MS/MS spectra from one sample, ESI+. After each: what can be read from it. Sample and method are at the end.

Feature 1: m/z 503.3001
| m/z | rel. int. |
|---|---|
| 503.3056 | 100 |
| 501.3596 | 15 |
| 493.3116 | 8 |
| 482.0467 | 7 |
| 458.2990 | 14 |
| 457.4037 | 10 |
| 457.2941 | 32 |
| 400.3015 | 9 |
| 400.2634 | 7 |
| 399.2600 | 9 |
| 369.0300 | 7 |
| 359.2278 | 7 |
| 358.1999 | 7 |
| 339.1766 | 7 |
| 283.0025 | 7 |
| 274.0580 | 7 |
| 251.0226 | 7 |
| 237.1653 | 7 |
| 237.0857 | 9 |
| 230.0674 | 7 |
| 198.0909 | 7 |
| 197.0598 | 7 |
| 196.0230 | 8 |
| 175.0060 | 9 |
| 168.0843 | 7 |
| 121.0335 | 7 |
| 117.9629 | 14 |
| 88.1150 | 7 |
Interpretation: Neutral losses: CH2O2 to 457.2941. Retention 13.2 min.

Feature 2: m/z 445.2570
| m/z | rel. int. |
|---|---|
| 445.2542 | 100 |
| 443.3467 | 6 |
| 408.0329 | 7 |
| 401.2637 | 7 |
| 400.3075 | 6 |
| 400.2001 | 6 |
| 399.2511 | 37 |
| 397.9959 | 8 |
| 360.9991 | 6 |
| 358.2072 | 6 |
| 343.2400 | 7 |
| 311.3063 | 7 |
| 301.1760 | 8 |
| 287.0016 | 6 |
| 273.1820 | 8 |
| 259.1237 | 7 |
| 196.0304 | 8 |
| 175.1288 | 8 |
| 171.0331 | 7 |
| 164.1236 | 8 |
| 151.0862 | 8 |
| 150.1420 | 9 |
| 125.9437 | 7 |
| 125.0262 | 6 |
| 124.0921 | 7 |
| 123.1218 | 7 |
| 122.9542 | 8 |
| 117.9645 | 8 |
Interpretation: Neutral losses: CO2 to 401.2637, C2H7N to 400.2001, CH2O2 to 399.2511. Retention 13.6 min.

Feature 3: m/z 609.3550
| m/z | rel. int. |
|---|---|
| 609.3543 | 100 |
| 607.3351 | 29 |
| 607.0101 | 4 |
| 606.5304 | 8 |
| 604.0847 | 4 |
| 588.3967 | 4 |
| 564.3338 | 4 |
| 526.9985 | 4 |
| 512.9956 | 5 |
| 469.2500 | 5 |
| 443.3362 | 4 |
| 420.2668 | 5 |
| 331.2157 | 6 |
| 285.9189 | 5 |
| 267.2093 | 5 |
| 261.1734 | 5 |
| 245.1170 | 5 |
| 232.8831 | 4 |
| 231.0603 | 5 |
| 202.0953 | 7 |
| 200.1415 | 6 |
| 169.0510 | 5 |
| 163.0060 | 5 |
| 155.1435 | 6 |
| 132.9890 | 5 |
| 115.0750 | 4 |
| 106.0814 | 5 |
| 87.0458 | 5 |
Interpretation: Neutral losses: CH3NO to 564.3338. Small ions: 87.0458 C4H7O2+. Retention 11.6 min.

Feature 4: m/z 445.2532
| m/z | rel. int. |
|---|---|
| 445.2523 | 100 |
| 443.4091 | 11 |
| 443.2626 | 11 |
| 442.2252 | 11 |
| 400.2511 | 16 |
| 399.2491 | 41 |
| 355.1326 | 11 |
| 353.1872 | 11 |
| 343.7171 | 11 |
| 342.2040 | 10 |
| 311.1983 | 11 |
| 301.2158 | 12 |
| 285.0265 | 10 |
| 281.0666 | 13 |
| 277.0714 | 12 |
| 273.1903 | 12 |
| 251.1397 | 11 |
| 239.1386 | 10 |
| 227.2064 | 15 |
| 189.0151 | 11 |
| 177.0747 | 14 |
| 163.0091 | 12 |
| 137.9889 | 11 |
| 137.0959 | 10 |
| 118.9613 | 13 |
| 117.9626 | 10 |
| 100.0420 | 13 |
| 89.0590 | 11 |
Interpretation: Neutral losses: CH2O2 to 399.2491. Small ions: 89.0590 C4H9O2+. Possible markers: 89.0590 (polyethylene glycol unit). Retention 11.5 min.

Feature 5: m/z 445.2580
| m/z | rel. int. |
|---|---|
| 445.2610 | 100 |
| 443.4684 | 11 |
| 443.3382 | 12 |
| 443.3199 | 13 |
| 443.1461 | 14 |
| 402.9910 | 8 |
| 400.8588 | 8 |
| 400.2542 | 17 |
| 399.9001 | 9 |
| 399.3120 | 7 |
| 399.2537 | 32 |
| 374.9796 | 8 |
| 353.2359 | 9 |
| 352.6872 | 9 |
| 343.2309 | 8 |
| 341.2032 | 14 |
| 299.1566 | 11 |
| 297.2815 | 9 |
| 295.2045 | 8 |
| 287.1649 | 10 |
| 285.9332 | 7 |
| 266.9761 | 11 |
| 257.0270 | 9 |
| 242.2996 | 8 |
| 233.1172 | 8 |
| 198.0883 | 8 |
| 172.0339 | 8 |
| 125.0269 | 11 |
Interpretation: Neutral losses: CH2O2 to 399.2537. Retention 12.6 min.

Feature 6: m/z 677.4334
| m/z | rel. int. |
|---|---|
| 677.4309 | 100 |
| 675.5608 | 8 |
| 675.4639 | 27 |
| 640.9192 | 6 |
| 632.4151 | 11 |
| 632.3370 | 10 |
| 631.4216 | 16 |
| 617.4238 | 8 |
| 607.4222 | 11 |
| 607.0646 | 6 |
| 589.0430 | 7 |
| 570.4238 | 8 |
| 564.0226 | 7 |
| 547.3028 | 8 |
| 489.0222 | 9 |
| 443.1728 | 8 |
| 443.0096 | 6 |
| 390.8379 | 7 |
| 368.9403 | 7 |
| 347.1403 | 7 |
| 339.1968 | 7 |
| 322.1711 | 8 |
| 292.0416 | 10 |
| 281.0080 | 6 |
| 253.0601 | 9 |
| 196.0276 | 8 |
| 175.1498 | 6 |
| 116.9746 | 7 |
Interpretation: Neutral losses: CH3NO to 632.4151, CH2O2 to 631.4216. Retention 13.6 min.

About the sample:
Mass spectrometer: maXis
Study design: Human breast milk was extracted with different solvents (methanol and ethanol at 50% and 80%) to compare extraction efficiency. Samples were analysed by C18 reversed-phase UHPLC-MS/MS in positive mode.
Run type: blank
Method: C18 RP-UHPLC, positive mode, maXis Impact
Project: Breast Milk metabolomics - Solvent Screen - take 2
MassIVE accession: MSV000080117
